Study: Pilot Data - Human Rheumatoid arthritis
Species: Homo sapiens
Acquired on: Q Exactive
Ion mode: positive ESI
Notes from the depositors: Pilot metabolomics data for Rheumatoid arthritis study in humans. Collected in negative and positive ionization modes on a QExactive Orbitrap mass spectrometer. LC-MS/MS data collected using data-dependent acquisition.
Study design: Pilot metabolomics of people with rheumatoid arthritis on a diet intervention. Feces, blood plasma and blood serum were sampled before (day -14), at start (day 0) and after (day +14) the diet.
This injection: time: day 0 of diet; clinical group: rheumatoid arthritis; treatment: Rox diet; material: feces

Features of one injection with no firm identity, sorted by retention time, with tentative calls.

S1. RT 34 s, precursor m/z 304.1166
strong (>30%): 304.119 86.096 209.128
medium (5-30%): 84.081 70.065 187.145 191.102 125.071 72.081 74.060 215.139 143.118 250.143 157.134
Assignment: Low-mass fragments fit 157.134 C8H17N2O+, 143.118 C7H15N2O+, 125.071 C6H9N2O+, 86.096 C5H12N+, 84.081 C5H10N+, 74.060 C3H8NO+, 72.081 C4H10N+, 70.065 C4H8N+. Possible markers: 86.096 (leucine or isoleucine immonium), 84.081 (lysine or pipecolate immonium), 70.065 (proline immonium).

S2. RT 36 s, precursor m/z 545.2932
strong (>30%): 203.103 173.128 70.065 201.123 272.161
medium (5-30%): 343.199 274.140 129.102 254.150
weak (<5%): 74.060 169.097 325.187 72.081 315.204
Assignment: C23H41N6O9+; most likely C23H40N6O9 as [M+H]+. No structure assigned. Likely class: Polypeptides.
Fragment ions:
  70.065 = C4H8N+
  72.081 = C4H10N+
  74.060 = C3H8NO+
  129.102 = C6H13N2O+
  169.097 = C8H13N2O2+
  173.128 = C8H17N2O2+
  201.123 = C9H17N2O3+
  203.103 = C8H15N2O4+
  254.150 = C12H20N3O3+
  272.161 = C12H22N3O4+
  274.140 = C11H20N3O5+
  325.187 = C15H25N4O4+
Ranked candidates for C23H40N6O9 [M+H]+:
  46% CC(NC(=O)C(NC(=O)C(N)C(C)O)C(C)C)C(=O)NC(C)C(=O)N1CCCC1C(=O)NC(CO)C(=O)O
  54% none of these

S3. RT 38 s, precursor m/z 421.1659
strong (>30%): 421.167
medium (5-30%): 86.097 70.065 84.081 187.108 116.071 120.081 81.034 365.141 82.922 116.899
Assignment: Candidate ion formulas, none certain: C13H29N2O13+ 0.09. Low-mass fragments fit 120.081 C8H10N+, 116.071 C5H10NO2+, 86.097 C5H12N+, 84.081 C5H10N+, 81.034 C5H5O+, 70.065 C4H8N+. Possible markers: 120.081 (phenylalanine immonium), 86.097 (leucine or isoleucine immonium), 84.081 (lysine or pipecolate immonium).

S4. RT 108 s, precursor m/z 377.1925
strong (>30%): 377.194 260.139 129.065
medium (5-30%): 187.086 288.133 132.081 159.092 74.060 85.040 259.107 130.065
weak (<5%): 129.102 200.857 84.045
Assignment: Candidate ion formulas, none certain: C17H25N6O4+ 0.21. Low-mass fragments fit 159.092 C10H11N2+, 132.081 C9H10N+, 130.065 C9H8N+, 129.102 C6H13N2O+, 129.065 C5H9N2O2+, 85.040 C3H5N2O+, 84.045 C4H6NO+, 74.060 C3H8NO+. Possible markers: 159.092 (tryptophan immonium).

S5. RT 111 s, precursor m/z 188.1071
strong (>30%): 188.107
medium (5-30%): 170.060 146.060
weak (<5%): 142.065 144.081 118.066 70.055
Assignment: Tentative composition C12H14NO+.

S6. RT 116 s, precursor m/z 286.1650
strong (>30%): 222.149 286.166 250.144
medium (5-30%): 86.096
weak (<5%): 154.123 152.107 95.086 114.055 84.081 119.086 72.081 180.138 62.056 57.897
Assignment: C14H24NO5+; most likely C14H23NO5 as [M+H]+. No structure assigned.
Fragment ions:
  86.096 = C5H12N+
  154.123 = C9H16NO+
  222.149 = C13H20NO2+ loss of CH2O2 + H2O
  250.144 = C14H20NO3+ loss of 2 H2O
  286.166 = C14H24NO5+ (precursor)

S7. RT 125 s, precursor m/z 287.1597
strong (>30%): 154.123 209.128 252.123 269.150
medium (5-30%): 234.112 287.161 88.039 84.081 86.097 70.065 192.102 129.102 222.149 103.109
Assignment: Likely NC(CC(=O)O)C(=O)NCC1(CC(=O)O)CCCCC1 (C13H22N2O5, [M+H]+).
Fragment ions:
  70.065 = C4H8N+
  84.081 = C5H10N+
  86.097 = C5H12N+
  88.039 = C3H6NO2+
  129.102 = C6H13N2O+
  154.123 = C9H16NO+
  192.102 = C11H14NO2+ loss of C2H9NO3
  209.128 = C11H17N2O2+ loss of C2H6O3
  234.112 = C13H16NO3+ loss of 2 H2O + NH3
  252.123 = C13H18NO4+ loss of H2O + NH3
  269.150 = C13H21N2O4+ loss of H2O
  287.161 = C13H23N2O5+ (precursor)
Ranked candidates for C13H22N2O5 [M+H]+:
  76% NC(CC(=O)O)C(=O)NCC1(CC(=O)O)CCCCC1
  24% none of these

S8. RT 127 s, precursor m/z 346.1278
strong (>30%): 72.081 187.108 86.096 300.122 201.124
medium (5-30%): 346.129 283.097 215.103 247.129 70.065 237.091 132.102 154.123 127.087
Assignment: C18H20NO6+; most likely C18H19NO6 as [M+H]+. No structure assigned. A better scan would help confirm this.
Fragment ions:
  70.065 = C4H8N+
  72.081 = C4H10N+
  86.096 = C5H12N+
  132.102 = C6H14NO2+
  237.091 = C16H13O2+
  283.097 = C17H15O4+ loss of CH5NO2
  300.122 = C17H18NO4+ loss of CH2O2
  346.129 = C18H20NO6+ (precursor)

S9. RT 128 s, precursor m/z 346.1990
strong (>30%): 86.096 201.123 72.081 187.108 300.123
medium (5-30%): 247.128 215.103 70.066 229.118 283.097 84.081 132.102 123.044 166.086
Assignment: Low-mass fragments fit 132.102 C6H14NO2+, 123.044 C7H7O2+, 86.096 C5H12N+, 84.081 C5H10N+, 72.081 C4H10N+, 70.066 C4H8N+. Possible markers: 86.096 (leucine or isoleucine immonium), 84.081 (lysine or pipecolate immonium), 70.066 (proline immonium).

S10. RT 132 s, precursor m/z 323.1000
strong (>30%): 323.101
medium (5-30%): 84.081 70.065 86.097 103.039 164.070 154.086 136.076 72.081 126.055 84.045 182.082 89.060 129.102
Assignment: Tentative composition C16H16N2NaO4+. This ion alone may not settle the call.
Fragment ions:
  70.065 = C4H8N+
  72.081 = C4H10N+
  84.045 = C4H6NO+
  84.081 = C5H10N+
  103.039 = C4H7O3+
  126.055 = C6H8NO2+
  136.076 = C8H10NO+
  154.086 = C8H12NO2+
  164.070 = C9H10NO2+
  182.082 = C9H12NO3+
  323.101 = C16H16N2NaO4+ (precursor)

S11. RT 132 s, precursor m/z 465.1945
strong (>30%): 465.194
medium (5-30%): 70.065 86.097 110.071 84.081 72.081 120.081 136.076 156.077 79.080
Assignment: Candidate ion formulas, none certain: C25H29N4O3S+ 0.16. Low-mass fragments fit 156.077 C6H10N3O2+, 136.076 C8H10NO+, 120.081 C8H10N+, 110.071 C5H8N3+, 86.097 C5H12N+, 84.081 C5H10N+, 72.081 C4H10N+, 70.065 C4H8N+. Possible markers: 136.076 (tyrosine immonium), 120.081 (phenylalanine immonium), 110.071 (histidine immonium).

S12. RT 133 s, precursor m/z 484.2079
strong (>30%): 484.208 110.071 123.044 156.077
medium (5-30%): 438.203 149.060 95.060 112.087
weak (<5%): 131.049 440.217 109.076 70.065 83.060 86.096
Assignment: Candidate ion formulas, none certain: C25H30N3O7+ 0.55. Top candidate: [M+H]+ of C25H29N3O7. If C25H30N3O7+: peaks explained: 438.203 C24H28N3O5+, 156.077 C6H10N3O2+, 149.060 C9H9O2+, 131.049 C9H7O+, 123.044 C7H7O2+, 112.087 C5H10N3+, 110.071 C5H8N3+, 95.060 C5H7N2+. Neutral losses: CH2O2 to 438.203.

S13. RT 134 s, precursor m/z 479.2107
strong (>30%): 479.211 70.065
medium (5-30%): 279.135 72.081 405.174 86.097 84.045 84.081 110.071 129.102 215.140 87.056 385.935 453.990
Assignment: Candidate ion formulas, none certain: C20H32N4NaO8+ 0.10. Low-mass fragments fit 129.102 C6H13N2O+, 110.071 C5H8N3+, 87.056 C3H7N2O+, 86.097 C5H12N+, 84.081 C5H10N+, 84.045 C4H6NO+, 72.081 C4H10N+, 70.065 C4H8N+. Possible markers: 110.071 (histidine immonium), 86.097 (leucine or isoleucine immonium), 84.081 (lysine or pipecolate immonium).

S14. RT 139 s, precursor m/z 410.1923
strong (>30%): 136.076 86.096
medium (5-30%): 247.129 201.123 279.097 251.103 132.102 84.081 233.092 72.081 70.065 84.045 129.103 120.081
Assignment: [M+H]+ of C19H27N3O7; a weak lead is Tyr-Ile-Asp, CCC(C)C(NC(=O)C(N)Cc1ccc(O)cc1)C(=O)NC(CC(=O)O)C(=O)O or something close to it.
Fragment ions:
  70.065 = C4H8N+
  72.081 = C4H10N+
  84.045 = C4H6NO+
  84.081 = C5H10N+
  86.096 = C5H12N+
  120.081 = C8H10N+
  129.103 = C6H13N2O+
  132.102 = C6H14NO2+
  136.076 = C8H10NO+
  201.123 = C9H17N2O3+
  233.092 = C12H13N2O3+
  247.129 = C10H19N2O5+
  251.103 = C12H15N2O4+
  279.097 = C13H15N2O5+

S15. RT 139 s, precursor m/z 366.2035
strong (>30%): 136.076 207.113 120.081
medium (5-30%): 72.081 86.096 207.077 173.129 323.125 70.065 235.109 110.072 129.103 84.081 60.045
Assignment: [M+H]+ of C18H27N3O5; a weak lead is Ala-Tyr-Ile, CCC(C)C(NC(=O)C(Cc1ccc(O)cc1)NC(=O)C(C)N)C(=O)O or something close to it.
Fragment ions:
  60.045 = C2H6NO+
  70.065 = C4H8N+
  72.081 = C4H10N+
  84.081 = C5H10N+
  86.096 = C5H12N+
  110.072 = C5H8N3+
  120.081 = C8H10N+
  129.103 = C6H13N2O+
  136.076 = C8H10NO+
  173.129 = C8H17N2O2+
  207.077 = C10H11N2O3+
  207.113 = C11H15N2O2+

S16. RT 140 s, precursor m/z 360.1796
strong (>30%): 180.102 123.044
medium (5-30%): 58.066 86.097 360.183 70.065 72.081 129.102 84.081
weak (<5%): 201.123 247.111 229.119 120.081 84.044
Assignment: Tentative composition C20H26NO5+.
Fragment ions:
  58.066 = C3H8N+
  70.065 = C4H8N+
  72.081 = C4H10N+
  84.081 = C5H10N+
  86.097 = C5H12N+
  123.044 = C7H7O2+
  180.102 = C10H14NO2+
  360.183 = C20H26NO5+ (precursor)

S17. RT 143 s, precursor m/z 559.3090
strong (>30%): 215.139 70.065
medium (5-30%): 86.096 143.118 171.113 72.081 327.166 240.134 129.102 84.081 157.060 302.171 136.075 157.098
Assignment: Low-mass fragments fit 171.113 C8H15N2O2+, 157.098 C7H13N2O2+, 157.060 C6H9N2O3+, 143.118 C7H15N2O+, 129.102 C6H13N2O+, 86.096 C5H12N+, 84.081 C5H10N+, 72.081 C4H10N+, 70.065 C4H8N+. Possible markers: 86.096 (leucine or isoleucine immonium), 70.065 (proline immonium).

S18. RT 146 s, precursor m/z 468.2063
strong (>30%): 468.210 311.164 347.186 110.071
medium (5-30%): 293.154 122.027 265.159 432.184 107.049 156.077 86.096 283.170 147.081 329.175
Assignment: Candidate ion formulas, none certain: C24H30N5O3S+ 0.60. Top candidate: [M+H]+ of C24H29N5O3S. If C24H30N5O3S+: fragments: 432.184 C24H26N5OS+, 347.186 C21H23N4O+, 311.164 C20H23O3+, 293.154 C20H21O2+, 283.170 C19H23O2+, 265.159 C19H21O+, 156.077 C6H10N3O2+, 147.081 C10H11O+, 122.027 C3H8NO2S+, 110.071 C5H8N3+, 107.049 C7H7O+, 86.096 C5H12N+.

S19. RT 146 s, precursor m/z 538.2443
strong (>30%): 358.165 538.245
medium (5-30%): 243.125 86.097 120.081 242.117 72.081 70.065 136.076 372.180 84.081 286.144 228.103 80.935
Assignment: Candidate ion formulas, none certain: C30H36NO8+ 0.32. Low-mass fragments fit 136.076 C8H10NO+, 120.081 C8H10N+, 86.097 C5H12N+, 84.081 C5H10N+, 72.081 C4H10N+, 70.065 C4H8N+. Possible markers: 120.081 (phenylalanine immonium), 86.097 (leucine or isoleucine immonium).

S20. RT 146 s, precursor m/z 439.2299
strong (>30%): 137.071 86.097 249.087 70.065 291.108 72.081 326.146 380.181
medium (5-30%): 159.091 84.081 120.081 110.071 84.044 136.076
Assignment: Candidate ion formulas, none certain: C19H31N6O6+ 0.28. Low-mass fragments fit 159.091 C10H11N2+, 137.071 C7H9N2O+, 136.076 C8H10NO+, 120.081 C8H10N+, 110.071 C5H8N3+, 86.097 C5H12N+, 84.081 C5H10N+, 84.044 C4H6NO+, 72.081 C4H10N+, 70.065 C4H8N+. Possible markers: 159.091 (tryptophan immonium), 136.076 (tyrosine immonium), 120.081 (phenylalanine immonium).

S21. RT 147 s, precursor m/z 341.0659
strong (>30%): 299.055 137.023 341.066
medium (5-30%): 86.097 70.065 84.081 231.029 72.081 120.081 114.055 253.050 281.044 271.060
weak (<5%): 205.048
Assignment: Candidate ion formulas, none certain: C10H19N2O7P2+ 0.13. Neutral losses: C2H2O to 299.055. Low-mass fragments fit 120.081 C8H10N+, 114.055 C5H8NO2+, 86.097 C5H12N+, 84.081 C5H10N+, 72.081 C4H10N+, 70.065 C4H8N+. Possible markers: 86.097 (leucine or isoleucine immonium).

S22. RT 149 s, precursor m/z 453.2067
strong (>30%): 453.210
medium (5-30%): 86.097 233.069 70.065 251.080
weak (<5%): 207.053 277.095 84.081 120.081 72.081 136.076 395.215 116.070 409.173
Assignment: Low-mass fragments fit 136.076 C8H10NO+, 120.081 C8H10N+, 116.070 C5H10NO2+, 86.097 C5H12N+, 84.081 C5H10N+, 72.081 C4H10N+, 70.065 C4H8N+. Possible markers: 136.076 (tyrosine immonium), 120.081 (phenylalanine immonium), 86.097 (leucine or isoleucine immonium).

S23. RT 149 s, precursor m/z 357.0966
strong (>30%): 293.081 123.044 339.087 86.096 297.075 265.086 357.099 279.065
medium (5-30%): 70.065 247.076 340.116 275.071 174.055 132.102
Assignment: Neutral losses: H2O to 339.087, C2H4O2 to 297.075, CH2O2 + H2O to 293.081. Low-mass fragments fit 132.102 C6H14NO2+, 123.044 C7H7O2+, 86.096 C5H12N+, 70.065 C4H8N+. Possible markers: 86.096 (leucine or isoleucine immonium), 70.065 (proline immonium).

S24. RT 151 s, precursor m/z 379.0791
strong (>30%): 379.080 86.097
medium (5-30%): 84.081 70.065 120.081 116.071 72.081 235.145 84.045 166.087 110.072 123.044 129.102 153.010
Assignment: Low-mass fragments fit 166.087 C9H12NO2+, 129.102 C6H13N2O+, 123.044 C7H7O2+, 120.081 C8H10N+, 116.071 C5H10NO2+, 110.072 C5H8N3+, 86.097 C5H12N+, 84.081 C5H10N+, 84.045 C4H6NO+, 72.081 C4H10N+, 70.065 C4H8N+. Possible markers: 120.081 (phenylalanine immonium), 110.072 (histidine immonium), 86.097 (leucine or isoleucine immonium).

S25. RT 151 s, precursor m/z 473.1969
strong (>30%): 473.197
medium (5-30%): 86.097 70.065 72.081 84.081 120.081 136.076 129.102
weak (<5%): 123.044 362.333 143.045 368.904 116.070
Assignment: Candidate ion formulas, none certain: C17H33N2O13+ 0.76. If C17H33N2O13+: main product ions: 143.045 C5H7N2O3+, 136.076 C8H10NO+, 129.102 C6H13N2O+, 123.044 C7H7O2+, 120.081 C8H10N+, 116.070 C5H10NO2+, 86.097 C5H12N+, 84.081 C5H10N+, 72.081 C4H10N+, 70.065 C4H8N+.

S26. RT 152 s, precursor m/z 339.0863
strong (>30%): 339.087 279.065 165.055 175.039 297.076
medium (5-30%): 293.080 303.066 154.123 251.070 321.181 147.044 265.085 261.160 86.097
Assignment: Candidate ion formulas, none certain: C11H19N2O8S+ 0.17. Neutral losses: 2 H2O to 303.066, C2H2O to 297.076, CH2O2 to 293.080, C2H4O2 to 279.065. Low-mass fragments fit 154.123 C9H16NO+, 86.097 C5H12N+. Possible markers: 86.097 (leucine or isoleucine immonium).

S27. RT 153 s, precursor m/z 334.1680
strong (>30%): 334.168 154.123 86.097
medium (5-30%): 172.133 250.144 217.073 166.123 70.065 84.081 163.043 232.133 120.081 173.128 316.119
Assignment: Candidate ion formulas, none certain: C15H28NO5S+ 0.14. Low-mass fragments fit 172.133 C9H18NO2+, 154.123 C9H16NO+, 120.081 C8H10N+, 86.097 C5H12N+, 84.081 C5H10N+, 70.065 C4H8N+. Possible markers: 120.081 (phenylalanine immonium), 86.097 (leucine or isoleucine immonium), 84.081 (lysine or pipecolate immonium).

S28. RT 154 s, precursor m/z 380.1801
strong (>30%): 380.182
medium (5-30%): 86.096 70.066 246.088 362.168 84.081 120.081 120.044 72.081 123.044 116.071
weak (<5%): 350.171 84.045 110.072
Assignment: Candidate ion formulas, none certain: C18H26N3O6+ 0.31. Low-mass fragments fit 123.044 C7H7O2+, 120.081 C8H10N+, 116.071 C5H10NO2+, 86.096 C5H12N+, 84.081 C5H10N+, 84.045 C4H6NO+, 72.081 C4H10N+, 70.066 C4H8N+. Possible markers: 120.081 (phenylalanine immonium), 86.096 (leucine or isoleucine immonium), 84.081 (lysine or pipecolate immonium).

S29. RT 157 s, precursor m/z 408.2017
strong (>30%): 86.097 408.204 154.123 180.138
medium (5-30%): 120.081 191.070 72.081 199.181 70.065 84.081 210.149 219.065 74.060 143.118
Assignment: Low-mass fragments fit 154.123 C9H16NO+, 143.118 C7H15N2O+, 120.081 C8H10N+, 86.097 C5H12N+, 84.081 C5H10N+, 74.060 C3H8NO+, 72.081 C4H10N+, 70.065 C4H8N+. Possible markers: 120.081 (phenylalanine immonium), 86.097 (leucine or isoleucine immonium), 70.065 (proline immonium).
